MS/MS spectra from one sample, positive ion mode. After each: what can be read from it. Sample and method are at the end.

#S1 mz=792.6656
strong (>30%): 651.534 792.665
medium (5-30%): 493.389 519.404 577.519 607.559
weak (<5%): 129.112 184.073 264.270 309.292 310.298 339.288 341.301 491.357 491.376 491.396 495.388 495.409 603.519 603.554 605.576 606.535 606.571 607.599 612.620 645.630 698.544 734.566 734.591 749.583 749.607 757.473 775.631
Tentative composition C48H90NO7+. Elutes at 515 s.

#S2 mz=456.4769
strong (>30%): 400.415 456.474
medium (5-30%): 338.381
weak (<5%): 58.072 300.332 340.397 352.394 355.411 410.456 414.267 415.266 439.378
The ion is C29H62NO2+. This scan alone may not settle the call. Confidence 0.94. Elutes at 518 s.
Peak assignments: 400.415 C25H54NO2+ (loss of C4H8); 456.474 C29H62NO2+ (precursor)

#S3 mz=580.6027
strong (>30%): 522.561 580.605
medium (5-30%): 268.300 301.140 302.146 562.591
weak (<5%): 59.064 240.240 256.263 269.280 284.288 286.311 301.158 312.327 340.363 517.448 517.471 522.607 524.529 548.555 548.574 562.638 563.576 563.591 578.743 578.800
Ion C38H78NO2+, likely [M+H]+ of C38H77NO2; structure open. This scan alone may not settle the call. Confidence 0.90. Elutes at 511 s.
Ranked candidates for C38H77NO2 [M+H]+: N-[(2S,3R)-3-hydroxyoctadecan-2-yl]icosanamide, CCCCCCCCCCCCCCCCCCCC(=O)NC(C)C(O)CCCCCCCCCCCCCCC (0.26); N-(1-hydroxyoctadecan-2-yl)icosanamide, CCCCCCCCCCCCCCCCCCCC(=O)NC(CO)CCCCCCCCCCCCCCCC (0.09); none of these (0.65)
Peak assignments: 268.300 C18H38N+; 286.311 C18H40NO+; 312.327 C20H42NO+; 522.561 C35H72NO+ (loss of C3H6O); 562.591 C38H76NO+ (loss of H2O); 563.576 C38H75O2+ (loss of NH3); 580.605 C38H78NO2+ (precursor)

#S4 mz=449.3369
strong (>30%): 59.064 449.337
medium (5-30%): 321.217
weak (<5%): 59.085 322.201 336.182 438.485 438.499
Tentative composition C26H45N2O4+. Another ion of the same compound would help confirm this. Elutes at 516 s.

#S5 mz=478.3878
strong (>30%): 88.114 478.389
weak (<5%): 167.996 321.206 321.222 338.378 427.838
Tentative composition C29H52NO4+. This scan alone may not settle the call. Elutes at 514 s.

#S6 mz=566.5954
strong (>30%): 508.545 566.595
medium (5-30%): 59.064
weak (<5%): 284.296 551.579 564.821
Reads as inorganic or metal-containing ion. This scan alone may not settle the call. Confidence 0.78. Elutes at 501 s.

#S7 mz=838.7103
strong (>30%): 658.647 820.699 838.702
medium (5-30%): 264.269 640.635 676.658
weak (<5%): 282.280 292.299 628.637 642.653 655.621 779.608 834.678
Losses from the precursor: H2O to 820.699, C6H12O6 to 658.647. Elutes at 501 s.

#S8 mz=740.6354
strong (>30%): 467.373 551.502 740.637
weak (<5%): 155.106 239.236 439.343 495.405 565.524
Tentative composition C44H86NO7+. Elutes at 503 s.
Peak assignments: 467.373 C28H51O5+; 551.502 C35H67O4+; 740.637 C44H86NO7+ (precursor)

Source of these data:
Species: Mus musculus
Material: dorsal root ganglia
Strain: C57BL/6
Time: 16 weeks of age
Treatment: high-fat diet plus streptozotocin
Dataset: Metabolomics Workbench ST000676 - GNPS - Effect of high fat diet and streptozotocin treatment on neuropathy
